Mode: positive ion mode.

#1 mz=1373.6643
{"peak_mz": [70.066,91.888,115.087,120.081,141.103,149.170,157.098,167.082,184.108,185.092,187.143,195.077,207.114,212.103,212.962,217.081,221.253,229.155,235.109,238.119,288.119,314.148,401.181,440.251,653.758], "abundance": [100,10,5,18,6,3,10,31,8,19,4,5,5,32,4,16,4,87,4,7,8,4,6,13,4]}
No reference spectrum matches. No confident formula. By mass alone: 167.082 C8H11N2O2+, 120.081 C8H10N+, 70.066 C4H8N+. Observed at 368 s.

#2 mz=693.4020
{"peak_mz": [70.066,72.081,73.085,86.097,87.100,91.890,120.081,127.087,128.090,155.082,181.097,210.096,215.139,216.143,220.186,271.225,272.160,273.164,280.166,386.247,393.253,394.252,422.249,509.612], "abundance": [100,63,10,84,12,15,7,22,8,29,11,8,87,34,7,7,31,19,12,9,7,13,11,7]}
Ion formula probably C33H54N7O9+. What was isolated is the M+1 isotope of that ion. Observed at 368 s.

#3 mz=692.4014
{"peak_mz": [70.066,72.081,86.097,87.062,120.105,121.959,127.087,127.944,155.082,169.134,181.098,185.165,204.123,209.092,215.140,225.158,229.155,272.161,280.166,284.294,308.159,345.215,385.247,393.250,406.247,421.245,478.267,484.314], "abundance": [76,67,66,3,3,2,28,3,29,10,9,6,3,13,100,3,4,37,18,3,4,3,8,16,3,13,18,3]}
Likely formula C33H53N7O9 ([M+H]+, ion C33H54N7O9+). Class: Polypeptides. Observed at 369 s.
Structure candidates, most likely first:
CC(C)CC(NC(=O)C(NC(=O)C1CCCN1C(=O)C1CCC(=O)N1)C(C)C)C(=O)NCC(=O)N1CCCC1C(=O)NC(C(=O)O)C(C)C as [M+H]+ (in silico) (11%)
CC(C)CC(NC(=O)C(NC(=O)C1CCCN1C(=O)C(N)CCC(=O)O)C(C)C)C(=O)NCC(=O)N1CCCC1C(=O)NC(C(=O)O)C(C)C as [M+H-H2O]+ (3%)
CCC(C)C(NC(=O)C(NC(=O)C1CCCN1C(=O)C1CCC(=O)N1)C(C)C)C(=O)NCC(=O)N1CCCC1C(=O)NC(C(=O)O)C(C)C as [M+H]+ (in silico) (3%)
not listed (83%)

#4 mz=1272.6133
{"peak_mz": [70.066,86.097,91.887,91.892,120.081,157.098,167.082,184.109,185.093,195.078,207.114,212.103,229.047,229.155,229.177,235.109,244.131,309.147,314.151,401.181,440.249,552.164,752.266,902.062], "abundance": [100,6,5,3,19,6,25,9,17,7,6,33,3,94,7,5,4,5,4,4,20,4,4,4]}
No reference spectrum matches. No confident formula. By mass alone: 167.082 C8H11N2O2+, 120.081 C8H10N+, 70.066 C4H8N+. Observed at 371 s.

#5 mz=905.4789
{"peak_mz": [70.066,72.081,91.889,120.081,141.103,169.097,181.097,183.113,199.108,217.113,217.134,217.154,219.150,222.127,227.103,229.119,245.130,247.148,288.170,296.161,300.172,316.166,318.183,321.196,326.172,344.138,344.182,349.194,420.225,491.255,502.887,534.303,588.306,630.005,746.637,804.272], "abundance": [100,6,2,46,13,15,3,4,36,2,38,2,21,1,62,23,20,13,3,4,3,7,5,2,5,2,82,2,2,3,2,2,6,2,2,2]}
Likely CC(NC(=O)C(NC(=O)C(N)Cc1ccccc1)C(C)C)C(=O)N1CCCC1C(=O)NC(Cc1ccccc1)C(=O)N1CCCC1C(=O)NC(CCC(=O)O)C(=O)NC(C(=O)O)C(C)C or a close isomer (C46H64N8O11, [M+H]+). Class: Carboxylic acids and derivatives. Observed at 375 s.
Structure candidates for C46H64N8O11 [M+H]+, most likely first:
CC(NC(=O)C(NC(=O)C(N)Cc1ccccc1)C(C)C)C(=O)N1CCCC1C(=O)NC(Cc1ccccc1)C(=O)N1CCCC1C(=O)NC(CCC(=O)O)C(=O)NC(C(=O)O)C(C)C (74%)
not listed (26%)

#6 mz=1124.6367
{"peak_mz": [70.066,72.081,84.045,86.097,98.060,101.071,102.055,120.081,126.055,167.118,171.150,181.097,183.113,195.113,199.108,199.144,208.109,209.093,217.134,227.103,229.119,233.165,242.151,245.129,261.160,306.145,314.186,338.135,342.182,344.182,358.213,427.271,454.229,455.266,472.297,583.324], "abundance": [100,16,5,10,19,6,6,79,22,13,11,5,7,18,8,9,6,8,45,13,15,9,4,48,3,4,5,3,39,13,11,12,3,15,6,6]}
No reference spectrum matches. No confident formula. By mass alone: 126.055 C6H8NO2+, 120.081 C8H10N+, 70.066 C4H8N+. Observed at 377 s.

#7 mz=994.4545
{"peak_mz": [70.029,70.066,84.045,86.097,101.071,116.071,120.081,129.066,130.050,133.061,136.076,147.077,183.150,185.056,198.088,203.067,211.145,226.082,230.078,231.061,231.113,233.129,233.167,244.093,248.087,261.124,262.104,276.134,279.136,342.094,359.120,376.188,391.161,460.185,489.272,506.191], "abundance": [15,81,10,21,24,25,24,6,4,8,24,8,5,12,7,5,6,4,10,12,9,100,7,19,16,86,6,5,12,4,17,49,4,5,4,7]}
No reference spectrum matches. No confident formula. By mass alone: 120.081 C8H10N+, 116.071 C5H10NO2+, 70.066 C4H8N+. Observed at 377 s.

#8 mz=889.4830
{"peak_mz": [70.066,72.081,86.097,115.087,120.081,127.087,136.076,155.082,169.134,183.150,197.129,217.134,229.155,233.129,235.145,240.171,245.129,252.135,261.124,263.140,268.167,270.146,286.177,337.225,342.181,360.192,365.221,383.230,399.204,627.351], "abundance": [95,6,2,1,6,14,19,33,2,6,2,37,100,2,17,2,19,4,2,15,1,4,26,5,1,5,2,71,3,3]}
[M+H]+ of C46H64N8O10; a weak lead is CCC(C)C(NC(=O)C1CCCN1C(=O)CNC(=O)C1CCCN1C(=O)C(Cc1ccccc1)NC(=O)C1CCCN1C(=O)C(Cc1ccc(O)cc1)NC(=O)C(N)C(C)C)C(=O)O or something close to it. Class: Carboxylic acids and derivatives. Observed at 378 s.
Structure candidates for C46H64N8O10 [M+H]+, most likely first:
CCC(C)C(NC(=O)C1CCCN1C(=O)CNC(=O)C1CCCN1C(=O)C(Cc1ccccc1)NC(=O)C1CCCN1C(=O)C(Cc1ccc(O)cc1)NC(=O)C(N)C(C)C)C(=O)O (23%)
CCC(C)C(NC(=O)C1CCCN1C(=O)CNC(=O)C1CCCN1C(=O)C(Cc1ccccc1)NC(=O)C1CCCN1C(=O)C(NC(=O)C(N)Cc1ccc(O)cc1)C(C)C)C(=O)O (in silico) (3%)
not listed (74%)

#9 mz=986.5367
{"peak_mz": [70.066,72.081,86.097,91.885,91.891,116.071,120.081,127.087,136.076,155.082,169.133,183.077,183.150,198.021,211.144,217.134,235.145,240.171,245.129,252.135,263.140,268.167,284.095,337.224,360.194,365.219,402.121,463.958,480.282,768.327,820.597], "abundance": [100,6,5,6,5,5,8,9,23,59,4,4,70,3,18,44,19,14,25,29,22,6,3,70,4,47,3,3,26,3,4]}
[M+H]+ of C51H71N9O11; a weak lead is CCC(C)C(NC(=O)C1CCCN1C(=O)CNC(=O)C1CCCN1C(=O)C(Cc1ccccc1)NC(=O)C1CCCN1C(=O)C(Cc1ccc(O)cc1)NC(=O)C(N)C(C)C)C(=O)N1CCCC1C(=O)O or something close to it. Observed at 383 s.
Structure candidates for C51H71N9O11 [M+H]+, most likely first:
CCC(C)C(NC(=O)C1CCCN1C(=O)CNC(=O)C1CCCN1C(=O)C(Cc1ccccc1)NC(=O)C1CCCN1C(=O)C(Cc1ccc(O)cc1)NC(=O)C(N)C(C)C)C(=O)N1CCCC1C(=O)O (35%)
not listed (65%)

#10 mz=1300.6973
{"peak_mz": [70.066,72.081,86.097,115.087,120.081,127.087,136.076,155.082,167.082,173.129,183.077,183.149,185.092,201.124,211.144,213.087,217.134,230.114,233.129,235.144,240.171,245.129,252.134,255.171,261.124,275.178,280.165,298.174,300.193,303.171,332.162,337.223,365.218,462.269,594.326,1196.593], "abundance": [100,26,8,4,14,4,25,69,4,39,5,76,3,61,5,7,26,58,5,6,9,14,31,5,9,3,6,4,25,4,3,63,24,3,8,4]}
Ion formula probably C64H94N13O16+. Observed at 387 s.

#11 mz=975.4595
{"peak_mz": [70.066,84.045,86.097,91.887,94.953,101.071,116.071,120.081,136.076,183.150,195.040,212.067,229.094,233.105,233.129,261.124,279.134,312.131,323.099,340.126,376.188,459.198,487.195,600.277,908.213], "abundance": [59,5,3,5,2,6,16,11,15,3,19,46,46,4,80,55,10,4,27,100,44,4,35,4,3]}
Likely formula C47H62N10O13 ([M+H]+, ion C47H63N10O13+). Class: Polypeptides. Observed at 391 s.

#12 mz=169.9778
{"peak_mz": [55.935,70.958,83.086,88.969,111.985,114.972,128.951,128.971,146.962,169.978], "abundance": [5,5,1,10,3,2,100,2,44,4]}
Likely inorganic or metal-containing ion. Observed at 391 s.

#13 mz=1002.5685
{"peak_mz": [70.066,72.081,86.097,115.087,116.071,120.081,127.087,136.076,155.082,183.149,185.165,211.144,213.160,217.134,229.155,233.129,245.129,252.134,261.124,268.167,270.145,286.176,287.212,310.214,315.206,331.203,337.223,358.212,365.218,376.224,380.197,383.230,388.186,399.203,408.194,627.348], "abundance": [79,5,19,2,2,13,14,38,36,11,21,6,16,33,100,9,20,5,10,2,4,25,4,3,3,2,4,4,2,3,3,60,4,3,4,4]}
Likely formula C52H75N9O11 ([M+H]+, ion C52H76N9O11+). Observed at 399 s.

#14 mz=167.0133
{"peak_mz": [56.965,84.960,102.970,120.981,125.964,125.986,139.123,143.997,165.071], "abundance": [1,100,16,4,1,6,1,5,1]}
Likely inorganic or metal-containing ion. Observed at 399 s.

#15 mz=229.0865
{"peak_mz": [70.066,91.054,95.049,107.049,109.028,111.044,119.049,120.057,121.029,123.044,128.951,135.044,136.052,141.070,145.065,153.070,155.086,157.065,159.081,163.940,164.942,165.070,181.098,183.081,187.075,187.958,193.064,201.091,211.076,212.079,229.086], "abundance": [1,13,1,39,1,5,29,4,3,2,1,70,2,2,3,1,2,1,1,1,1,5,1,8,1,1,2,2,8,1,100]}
[M+H]+ of C14H12O3, probably O=C1C=C(C=Cc2ccc(O)cc2)C=C(O)C1. Class: Stilbenes. Observed at 401 s.
Structure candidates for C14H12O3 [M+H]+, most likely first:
O=C1C=C(C=Cc2ccc(O)cc2)C=C(O)C1 (75%)
not listed (25%)

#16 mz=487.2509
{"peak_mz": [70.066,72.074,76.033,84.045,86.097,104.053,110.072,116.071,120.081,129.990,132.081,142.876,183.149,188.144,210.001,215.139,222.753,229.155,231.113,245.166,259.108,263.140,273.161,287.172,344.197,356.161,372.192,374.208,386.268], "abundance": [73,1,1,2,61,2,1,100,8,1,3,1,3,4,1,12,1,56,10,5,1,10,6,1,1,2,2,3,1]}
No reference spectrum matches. No confident formula. By mass alone: 116.071 C5H10NO2+, 86.097 C5H12N+, 70.066 C4H8N+. Observed at 403 s.

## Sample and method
Source: Clostridium coccoides
Acquired on: Q Exactive
Setting: anaerobic culture
Method: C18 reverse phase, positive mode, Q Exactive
Extract: methanol-water (1:1)
Medium: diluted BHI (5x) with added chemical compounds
Time: 48 h
Data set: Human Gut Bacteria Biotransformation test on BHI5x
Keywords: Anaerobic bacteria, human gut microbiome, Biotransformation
